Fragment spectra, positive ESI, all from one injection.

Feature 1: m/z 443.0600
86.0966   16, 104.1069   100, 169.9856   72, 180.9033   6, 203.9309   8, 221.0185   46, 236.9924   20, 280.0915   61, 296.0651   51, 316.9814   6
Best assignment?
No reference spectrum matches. No confident formula. Fragments with one fitting formula: 104.1069 C5H14NO+, 86.0966 C5H12N+. Often a marker: 104.1069 (choline), 86.0966 (leucine or isoleucine immonium); isomers are possible. tR 0.3 min.

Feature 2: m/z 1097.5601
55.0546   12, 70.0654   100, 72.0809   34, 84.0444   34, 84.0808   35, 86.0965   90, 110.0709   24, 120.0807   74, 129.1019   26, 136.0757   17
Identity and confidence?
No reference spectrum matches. No confident formula. Fragments with one fitting formula: 136.0757 C8H10NO+, 129.1019 C6H13N2O+, 120.0807 C8H10N+, 110.0709 C5H8N3+, 86.0965 C5H12N+, 84.0808 C5H10N+, 84.0444 C4H6NO+, 72.0809 C4H10N+, 70.0654 C4H8N+, 55.0546 C4H7+. Often a marker: 136.0757 (tyrosine immonium), 120.0807 (phenylalanine immonium), 110.0709 (histidine immonium); isomers are possible. tR 4.7 min.

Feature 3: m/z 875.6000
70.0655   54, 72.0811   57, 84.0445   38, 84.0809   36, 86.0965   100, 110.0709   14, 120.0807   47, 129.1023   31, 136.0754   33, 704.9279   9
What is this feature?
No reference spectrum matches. No confident formula. Fragments with one fitting formula: 136.0754 C8H10NO+, 129.1023 C6H13N2O+, 120.0807 C8H10N+, 110.0709 C5H8N3+, 86.0965 C5H12N+, 84.0809 C5H10N+, 84.0445 C4H6NO+, 72.0811 C4H10N+, 70.0655 C4H8N+. Often a marker: 136.0754 (tyrosine immonium), 120.0807 (phenylalanine immonium), 86.0965 (leucine or isoleucine immonium); isomers are possible. tR 5.2 min.

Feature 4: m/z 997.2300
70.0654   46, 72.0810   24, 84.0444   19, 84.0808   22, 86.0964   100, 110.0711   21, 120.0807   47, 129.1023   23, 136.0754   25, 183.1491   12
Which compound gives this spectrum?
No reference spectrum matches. No confident formula. Fragments with one fitting formula: 136.0754 C8H10NO+, 129.1023 C6H13N2O+, 120.0807 C8H10N+, 110.0711 C5H8N3+, 86.0964 C5H12N+, 84.0808 C5H10N+, 84.0444 C4H6NO+, 72.0810 C4H10N+, 70.0654 C4H8N+. Often a marker: 136.0754 (tyrosine immonium), 120.0807 (phenylalanine immonium), 110.0711 (histidine immonium); isomers are possible. tR 5.4 min.

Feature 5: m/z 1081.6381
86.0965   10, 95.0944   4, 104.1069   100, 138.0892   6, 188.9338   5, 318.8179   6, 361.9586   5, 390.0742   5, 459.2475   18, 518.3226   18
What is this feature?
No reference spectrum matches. No confident formula. Fragments with one fitting formula: 104.1069 C5H14NO+, 86.0965 C5H12N+. Often a marker: 104.1069 (choline); isomers are possible. tR 6.3 min.

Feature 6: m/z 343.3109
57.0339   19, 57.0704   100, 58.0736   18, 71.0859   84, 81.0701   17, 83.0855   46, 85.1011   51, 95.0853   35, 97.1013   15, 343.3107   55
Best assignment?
Best ion formula, uncertain: C21H44OP+. Possibly formed in the source. tR 6.7 min.

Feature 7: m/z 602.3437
60.0449   13 <C2H6NO+>, 67.0546   34 <C5H7+>, 81.0700   29 <C6H9+>, 88.0393   100 <C3H6NO2+>, 93.0699   23 <C7H9+>, 95.0854   31 <C7H11+>, 98.9841   40 <H4O4P+>, 106.0498   69 <C3H8NO3+>, 343.3011   13, 417.3372   51 <C27H45O3+>
Annotation?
Tentatively the lipid LPS 24:4 (C30H52NO9P, [M+H]+). (p = 0.62). tR 6.9 min.

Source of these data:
Organism: Mus musculus
MS platform: Q Exactive
Preparation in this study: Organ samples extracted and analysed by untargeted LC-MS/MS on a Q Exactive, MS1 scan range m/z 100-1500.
This injection: material: lung; sex: female
Data set: ABX 3D Mouse Plates 22-28
MassIVE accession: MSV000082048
